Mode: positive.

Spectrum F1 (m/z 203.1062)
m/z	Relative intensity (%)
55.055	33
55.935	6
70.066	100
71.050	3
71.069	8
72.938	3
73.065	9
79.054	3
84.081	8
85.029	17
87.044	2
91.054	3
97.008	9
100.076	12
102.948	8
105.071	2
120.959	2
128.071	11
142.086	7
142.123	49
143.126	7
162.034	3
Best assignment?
Low-mass fragments fit 142.123 C8H16NO+, 85.029 C4H5O2+, 84.081 C5H10N+, 73.065 C4H9O+. It comes off at 1.1 min.

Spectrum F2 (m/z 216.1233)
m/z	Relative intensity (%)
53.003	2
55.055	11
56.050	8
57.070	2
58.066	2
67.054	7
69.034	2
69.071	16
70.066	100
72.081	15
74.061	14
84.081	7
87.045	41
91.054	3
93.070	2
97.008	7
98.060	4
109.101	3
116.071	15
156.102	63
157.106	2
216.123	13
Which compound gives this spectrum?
Likely formula C10H17NO4 ([M+H]+, ion C10H18NO4+). Confidence 0.89. It comes off at 1.2 min.
Peak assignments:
216.123: C10H18NO4+ precursor
156.102: C8H14NO2+
116.071: C5H10NO2+
87.045: C4H7O2+
84.081: C5H10N+
74.061: C3H8NO+
72.081: C4H10N+
70.066: C4H8N+
69.071: C5H9+
67.054: C5H7+
56.050: C3H6N+
55.055: C4H7+

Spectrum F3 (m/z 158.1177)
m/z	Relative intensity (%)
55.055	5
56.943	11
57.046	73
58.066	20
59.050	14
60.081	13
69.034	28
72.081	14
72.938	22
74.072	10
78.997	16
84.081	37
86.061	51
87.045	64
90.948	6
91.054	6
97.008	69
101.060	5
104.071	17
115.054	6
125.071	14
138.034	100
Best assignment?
Tentative composition C8H16NO2+. Much of the strong signal is not assigned to this ion. It comes off at 1.2 min.

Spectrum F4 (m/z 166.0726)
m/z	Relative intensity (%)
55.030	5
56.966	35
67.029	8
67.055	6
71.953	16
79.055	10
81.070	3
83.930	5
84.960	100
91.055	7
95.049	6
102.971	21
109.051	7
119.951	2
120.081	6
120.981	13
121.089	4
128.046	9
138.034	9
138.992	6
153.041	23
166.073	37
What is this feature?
Tentative composition C6H8N5O+. This spectrum alone may not be enough to confirm it. Much of the strong signal is not assigned to this ion. It comes off at 1.2 min.

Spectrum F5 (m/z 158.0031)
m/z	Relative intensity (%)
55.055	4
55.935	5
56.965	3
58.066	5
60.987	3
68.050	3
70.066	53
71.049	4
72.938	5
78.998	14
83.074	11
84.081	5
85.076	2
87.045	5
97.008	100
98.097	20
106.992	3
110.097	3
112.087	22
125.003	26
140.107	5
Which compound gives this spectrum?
Not annotated. It comes off at 1.2 min.

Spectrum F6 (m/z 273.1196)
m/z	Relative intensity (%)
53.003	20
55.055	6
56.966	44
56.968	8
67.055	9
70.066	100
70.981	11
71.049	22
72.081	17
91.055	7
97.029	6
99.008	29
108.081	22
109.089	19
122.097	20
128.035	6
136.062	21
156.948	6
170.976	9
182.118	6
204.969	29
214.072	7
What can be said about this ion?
Low-mass fragments fit 136.062 C5H6N5+, 128.035 C5H6NO3+, 122.097 C8H12N+, 108.081 C7H10N+, 99.008 C4H3O3+, 97.029 C5H5O2+, 91.055 C7H7+, 72.081 C4H10N+, 71.049 C4H7O+, 67.055 C5H7+, 55.055 C4H7+. Possible markers: 136.062 (protonated adenine). It comes off at 1.2 min.

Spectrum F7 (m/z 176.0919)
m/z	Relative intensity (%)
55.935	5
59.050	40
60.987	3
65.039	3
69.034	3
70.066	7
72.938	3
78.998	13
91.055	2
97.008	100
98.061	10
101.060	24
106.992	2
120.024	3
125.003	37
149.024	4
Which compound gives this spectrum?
Ion formula C7H14NO4+; adduct and structure open. Much of the strong signal is not assigned to this ion. It comes off at 1.2 min.

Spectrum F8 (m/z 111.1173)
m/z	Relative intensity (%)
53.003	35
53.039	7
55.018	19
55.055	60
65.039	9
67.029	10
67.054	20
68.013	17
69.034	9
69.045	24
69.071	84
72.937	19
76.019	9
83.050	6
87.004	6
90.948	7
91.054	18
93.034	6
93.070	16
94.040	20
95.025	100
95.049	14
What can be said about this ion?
Tentative composition C8H15+. This spectrum alone may not be enough to confirm it. Much of the strong signal is not assigned to this ion. It comes off at 1.3 min.

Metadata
Instrument: Thermo-Fisher Q-Orbitrap MS/MS
Preparation in this study: UHPLC-Q-Exactive Orbitrap MS/MS of Chinese medicine extracts.
Title: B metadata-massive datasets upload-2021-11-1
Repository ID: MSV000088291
